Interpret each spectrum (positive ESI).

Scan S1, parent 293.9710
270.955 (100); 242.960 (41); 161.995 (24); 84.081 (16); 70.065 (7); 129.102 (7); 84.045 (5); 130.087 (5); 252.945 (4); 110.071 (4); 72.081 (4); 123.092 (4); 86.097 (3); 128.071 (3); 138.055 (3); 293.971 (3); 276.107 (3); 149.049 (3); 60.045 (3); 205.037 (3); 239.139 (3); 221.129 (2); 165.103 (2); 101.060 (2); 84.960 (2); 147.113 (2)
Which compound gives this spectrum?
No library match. No confident formula. Small ions: 84.081 C5H10N+, 70.065 C4H8N+. tR 19 s.

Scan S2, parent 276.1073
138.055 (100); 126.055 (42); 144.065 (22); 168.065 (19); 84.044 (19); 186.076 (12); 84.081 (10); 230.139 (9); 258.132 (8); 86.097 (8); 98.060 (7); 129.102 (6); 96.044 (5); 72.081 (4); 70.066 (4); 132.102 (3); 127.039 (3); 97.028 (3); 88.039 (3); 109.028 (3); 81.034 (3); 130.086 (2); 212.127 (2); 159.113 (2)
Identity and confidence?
Likely N-Acetylmuramic Acid, CC(=O)NC1C(O)OC(CO)C(O)C1OC(C)C(=O)O (C11H19NO8, [M+H-H2O]+). Likely class: Organooxygen compounds. tR 23 s.
Fragment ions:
84.044 C4H6NO+
84.081 C5H10N+
86.097 C5H12N+
96.044 C5H6NO+
98.060 C5H8NO+
126.055 C6H8NO2+
138.055 C7H8NO2+
144.065 C6H10NO3+
168.065 C8H10NO3+
186.076 C8H12NO4+ (loss of C3H6O3)
Ranked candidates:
N-Acetylmuramic Acid, CC(=O)NC1C(O)OC(CO)C(O)C1OC(C)C(=O)O as [M+H-H2O]+, p=0.71
CC(O)=NC1C2OCC(O2)C(O)C1OC(C)C(=O)O as [M+H]+, p=0.17
other, p=0.12

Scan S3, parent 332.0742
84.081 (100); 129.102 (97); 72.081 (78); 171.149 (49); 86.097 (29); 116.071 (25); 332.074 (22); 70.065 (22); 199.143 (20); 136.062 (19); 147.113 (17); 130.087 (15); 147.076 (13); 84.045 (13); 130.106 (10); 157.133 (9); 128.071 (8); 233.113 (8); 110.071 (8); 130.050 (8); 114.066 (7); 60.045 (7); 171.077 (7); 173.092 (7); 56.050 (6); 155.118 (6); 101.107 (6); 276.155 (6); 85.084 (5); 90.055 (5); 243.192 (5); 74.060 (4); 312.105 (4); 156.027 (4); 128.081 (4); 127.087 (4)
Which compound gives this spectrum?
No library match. No confident formula. Small ions: 173.092 C7H13N2O3+, 155.118 C8H15N2O+, 147.113 C6H15N2O2+, 147.076 C5H11N2O3+, 136.062 C5H6N5+, 130.087 C6H12NO2+, 130.050 C5H8NO3+, 129.102 C6H13N2O+, 128.071 C6H10NO2+, 116.071 C5H10NO2+, 114.066 C4H8N3O+, 110.071 C5H8N3+, 101.107 C5H13N2+, 90.055 C3H8NO2+, 86.097 C5H12N+, 84.081 C5H10N+, 84.045 C4H6NO+, 72.081 C4H10N+, 70.065 C4H8N+, 60.045 C2H6NO+, 56.050 C3H6N+. tR 24 s.

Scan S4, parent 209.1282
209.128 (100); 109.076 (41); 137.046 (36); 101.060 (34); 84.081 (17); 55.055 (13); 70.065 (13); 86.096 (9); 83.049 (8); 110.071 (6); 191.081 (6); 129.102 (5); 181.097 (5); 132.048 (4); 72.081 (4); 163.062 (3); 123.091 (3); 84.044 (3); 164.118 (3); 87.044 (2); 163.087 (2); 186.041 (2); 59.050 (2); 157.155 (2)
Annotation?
Ion formula probably C11H17N2O2+. The call may need more than this one scan. tR 28 s.
Fragment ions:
55.055 C4H7+
59.050 C3H7O+
70.065 C4H8N+
72.081 C4H10N+
83.049 C5H7O+
84.044 C4H6NO+
84.081 C5H10N+
86.096 C5H12N+
87.044 C4H7O2+
101.060 C5H9O2+
109.076 C6H9N2+
123.091 C7H11N2+ (loss of C4H6O2)
129.102 C6H13N2O+ (loss of C5H4O)
163.087 C9H11N2O+ (loss of C2H6O)
181.097 C9H13N2O2+ (loss of C2H4)
209.128 C11H17N2O2+ (precursor)
Ranked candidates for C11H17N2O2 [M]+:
Cc1cc[n+](CCCCC(=O)O)c(N)c1 (in silico), p=0.07
Cc1ccc(N)[n+](CCCCC(=O)O)c1 (in silico), p=0.04
Cc1ccc[n+](CCCCC(=O)O)c1N (in silico), p=0.03
other, p=0.86

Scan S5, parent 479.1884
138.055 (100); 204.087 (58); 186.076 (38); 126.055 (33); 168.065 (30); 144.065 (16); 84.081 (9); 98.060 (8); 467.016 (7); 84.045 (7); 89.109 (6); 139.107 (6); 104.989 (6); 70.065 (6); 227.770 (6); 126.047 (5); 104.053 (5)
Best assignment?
Likely (NAG)(NAM)-None, CC(=O)NC1C(OC2C(CO)OC(O)C(NC(C)=O)C2OC(C)C(=O)O)OC(CO)C(O)C1O or a close isomer (C19H32N2O13, [M+H-H2O]+). tR 30 s.
Fragment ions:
70.065 C4H8N+
84.045 C4H6NO+
84.081 C5H10N+
98.060 C5H8NO+
126.055 C6H8NO2+
138.055 C7H8NO2+
144.065 C6H10NO3+
168.065 C8H10NO3+
186.076 C8H12NO4+
204.087 C8H14NO5+
Ranked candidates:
(NAG)(NAM)-None, CC(=O)NC1C(OC2C(CO)OC(O)C(NC(C)=O)C2OC(C)C(=O)O)OC(CO)C(O)C1O as [M+H-H2O]+, p=0.48
(NAG)(anNAM)-None, CC(=O)NC1C(OC2C3COC(O3)C(NC(C)=O)C2OC(C)C(=O)O)OC(CO)C(O)C1O as [M+H]+, p=0.07
beta-MurNAc-(1->4)-GlcpNAc, CC(=O)NC1C(O)OC(CO)C(OC2OC(CO)C(O)C(OC(C)C(=O)O)C2NC(C)=O)C1O as [M+H-H2O]+, p=0.07
CC(=O)NC1C(OC(=O)C(C)OC2C(O)C(CO)OC(O)C2NC(C)=O)OC(CO)C(O)C1O as [M+H-H2O]+, p=0.03
other, p=0.35

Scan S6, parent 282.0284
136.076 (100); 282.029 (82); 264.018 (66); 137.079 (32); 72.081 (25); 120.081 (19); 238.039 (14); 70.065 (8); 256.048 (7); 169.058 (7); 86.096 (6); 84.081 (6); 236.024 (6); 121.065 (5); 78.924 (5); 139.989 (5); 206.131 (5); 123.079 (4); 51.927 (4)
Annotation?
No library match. No confident formula. Mass differences fit H2O to 264.018, CO2 to 238.039. Small ions: 84.081 C5H10N+, 72.081 C4H10N+, 70.065 C4H8N+. tR 39 s.

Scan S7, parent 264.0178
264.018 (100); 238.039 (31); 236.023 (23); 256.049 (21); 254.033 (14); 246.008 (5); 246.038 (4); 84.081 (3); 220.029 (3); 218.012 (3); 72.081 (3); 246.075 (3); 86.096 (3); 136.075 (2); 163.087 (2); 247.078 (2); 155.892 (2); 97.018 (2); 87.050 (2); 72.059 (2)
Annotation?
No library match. No confident formula. Mass differences fit H2O to 246.008, CO to 236.023. tR 39 s.

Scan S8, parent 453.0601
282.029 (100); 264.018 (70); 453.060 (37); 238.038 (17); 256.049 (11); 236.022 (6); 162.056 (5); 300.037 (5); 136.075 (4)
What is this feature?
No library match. Tentative formulas, best first: C18H17N2O10S+, score 0.59. If right, neutral C18H16N2O10S, [M+H]+. Assuming C18H17N2O10S+: assigned ions: 282.029 C8H12NO8S+, 264.018 C8H10NO7S+, 236.022 C7H10NO6S+, 162.056 C9H8NO2+, 136.075 C8H10NO+. tR 40 s.

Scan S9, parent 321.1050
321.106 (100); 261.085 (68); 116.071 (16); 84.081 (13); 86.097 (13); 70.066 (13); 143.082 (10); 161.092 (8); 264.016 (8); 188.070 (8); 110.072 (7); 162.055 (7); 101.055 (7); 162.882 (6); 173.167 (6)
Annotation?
Ion formula probably C13H18N2NaO6+. Another ion of the same compound would help confirm this. tR 41 s.
Fragment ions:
70.066 C4H8N+
84.081 C5H10N+
86.097 C5H12N+
116.071 C5H10NO2+
143.082 C6H11N2O2+
161.092 C6H13N2O3+
162.055 C9H8NO2+
188.070 C11H10NO2+
261.085 C11H14N2NaO4+ (loss of C2H4O2)
321.106 C13H18N2NaO6+ (precursor)

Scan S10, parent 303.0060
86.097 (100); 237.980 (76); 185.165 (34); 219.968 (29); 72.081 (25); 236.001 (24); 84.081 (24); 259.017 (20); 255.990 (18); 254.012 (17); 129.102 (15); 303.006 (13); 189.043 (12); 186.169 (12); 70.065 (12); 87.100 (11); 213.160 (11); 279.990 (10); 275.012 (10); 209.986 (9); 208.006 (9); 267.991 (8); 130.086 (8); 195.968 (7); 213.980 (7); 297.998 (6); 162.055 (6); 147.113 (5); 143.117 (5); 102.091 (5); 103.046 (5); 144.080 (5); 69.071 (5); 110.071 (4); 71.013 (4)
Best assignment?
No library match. No confident formula. Mass differences fit CO2 to 259.017. Small ions: 102.091 C5H12NO+, 86.097 C5H12N+, 84.081 C5H10N+, 72.081 C4H10N+, 70.065 C4H8N+. tR 41 s.

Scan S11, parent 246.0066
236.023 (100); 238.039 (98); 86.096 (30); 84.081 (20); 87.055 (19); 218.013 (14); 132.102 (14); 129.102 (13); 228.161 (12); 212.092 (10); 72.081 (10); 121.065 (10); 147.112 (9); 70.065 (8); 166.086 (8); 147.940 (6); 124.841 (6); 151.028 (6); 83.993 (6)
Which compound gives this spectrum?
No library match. No confident formula. Mass differences fit CO to 218.013. tR 41 s.

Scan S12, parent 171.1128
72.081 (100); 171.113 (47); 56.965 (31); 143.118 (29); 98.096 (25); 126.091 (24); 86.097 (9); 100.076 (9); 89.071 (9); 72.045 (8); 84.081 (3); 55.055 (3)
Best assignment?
Ion C8H15N2O2+, likely [M+H]+ of C8H14N2O2; structure open. Likely class: Carboxylic acids and derivatives. tR 45 s.
Fragment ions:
72.045 C3H6NO+ (loss of C5H9NO)
72.081 C4H10N+ (loss of C4H5NO2)
86.097 C5H12N+ (loss of C3H3NO2)
89.071 C3H9N2O+ (loss of C5H6O)
98.096 C6H12N+ (loss of C2H3NO2)
100.076 C5H10NO+ (loss of C3H5NO)
126.091 C7H12NO+ (loss of CH3NO)
143.118 C7H15N2O+ (loss of CO)
171.113 C8H15N2O2+ (precursor)
Ranked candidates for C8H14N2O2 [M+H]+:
2-methyl-5-propan-2-yl-2,5-dihydropyrazine-3,6-diol, CC1N=C(O)C(C(C)C)N=C1O, p=0.42
3-methyl-6-propylpiperazine-2,5-dione, CCCC1NC(=O)C(C)NC1=O, p=0.07
2-(2-hydroxyethyl)-4-propyl-1,4-dihydroimidazol-5-one, CCCC1N=C(CCO)NC1=O, p=0.03
other, p=0.48

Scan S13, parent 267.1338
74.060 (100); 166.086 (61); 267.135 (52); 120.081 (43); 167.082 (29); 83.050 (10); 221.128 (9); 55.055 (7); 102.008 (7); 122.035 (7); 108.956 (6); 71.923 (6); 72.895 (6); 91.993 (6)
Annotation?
Likely H-Thr-Phe-OH, CC(O)C(N)C(=O)NC(Cc1ccccc1)C(=O)O or a close isomer (C13H18N2O4, [M+H]+). tR 52 s.
Fragment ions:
55.055 C4H7+
74.060 C3H8NO+
83.050 C5H7O+
120.081 C8H10N+
166.086 C9H12NO2+
167.082 C8H11N2O2+
221.128 C12H17N2O2+ (loss of CH2O2)
267.135 C13H19N2O4+ (precursor)
Ranked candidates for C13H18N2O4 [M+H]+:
H-Thr-Phe-OH, CC(O)C(N)C(=O)NC(Cc1ccccc1)C(=O)O, p=0.89
other, p=0.11

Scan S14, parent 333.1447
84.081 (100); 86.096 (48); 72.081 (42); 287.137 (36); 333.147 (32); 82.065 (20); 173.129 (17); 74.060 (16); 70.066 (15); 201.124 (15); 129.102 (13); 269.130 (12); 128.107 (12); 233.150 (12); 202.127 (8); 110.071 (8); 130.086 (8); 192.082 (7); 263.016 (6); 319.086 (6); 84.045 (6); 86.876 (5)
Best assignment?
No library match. No confident formula. Mass differences fit CH2O2 + H2O to 269.130. Small ions: 130.086 C6H12NO2+, 129.102 C6H13N2O+, 128.107 C7H14NO+, 110.071 C5H8N3+, 86.096 C5H12N+, 84.081 C5H10N+, 84.045 C4H6NO+, 82.065 C5H8N+, 74.060 C3H8NO+, 72.081 C4H10N+, 70.066 C4H8N+. tR 135 s.

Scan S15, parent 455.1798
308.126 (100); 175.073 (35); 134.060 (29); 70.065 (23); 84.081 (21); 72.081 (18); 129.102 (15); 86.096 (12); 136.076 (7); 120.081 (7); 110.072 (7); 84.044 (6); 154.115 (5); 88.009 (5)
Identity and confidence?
Tentatively Methotrexate, CN(Cc1cnc2nc(=N)[nH]c(N)c2n1)c1ccc(C(=O)NC(CCC(=O)O)C(=O)O)cc1 (C20H22N8O5, [M+H]+). tR 135 s.
Fragment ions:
70.065 C4H8N+
72.081 C4H10N+
84.044 C4H6NO+
84.081 C5H10N+
86.096 C5H12N+
110.072 C5H8N3+
120.081 C8H10N+
129.102 C6H13N2O+
134.060 C8H8NO+
136.076 C8H10NO+
175.073 C7H7N6+
308.126 C15H14N7O+
Ranked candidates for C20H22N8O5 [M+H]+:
Methotrexate, CN(Cc1cnc2nc(=N)[nH]c(N)c2n1)c1ccc(C(=O)NC(CCC(=O)O)C(=O)O)cc1, p=0.65
CNc1cc(Cc2cnc3nc(N)nc(N)c3n2)ccc1C(=O)NC(CCC(=O)O)C(=O)O, p=0.03
CN(Cc1cnc2c(N)nc(N)nc2n1)c1ccc(C(=O)NC(CCC(=O)O)C(=O)O)cc1, p=0.03
other, p=0.29

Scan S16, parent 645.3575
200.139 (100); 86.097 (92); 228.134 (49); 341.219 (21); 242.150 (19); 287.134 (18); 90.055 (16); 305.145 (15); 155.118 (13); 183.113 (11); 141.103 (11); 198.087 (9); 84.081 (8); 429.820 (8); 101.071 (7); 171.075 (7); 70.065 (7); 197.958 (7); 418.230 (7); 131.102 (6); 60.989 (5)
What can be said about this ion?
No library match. No confident formula. Small ions: 155.118 C8H15N2O+, 141.103 C7H13N2O+, 101.071 C4H9N2O+, 90.055 C3H8NO2+, 86.097 C5H12N+, 84.081 C5H10N+, 70.065 C4H8N+. tR 139 s.

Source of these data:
Organism or sample type: Homo sapiens
Instrument: Q Exactive
Time: 14 days after diet start
Clinical group: rheumatoid arthritis
Treatment: Rox diet
Material: feces
Study: Pilot Data - Human Rheumatoid arthritis
Tags: blood serum, blood plasma, fecal, human, metabolomics
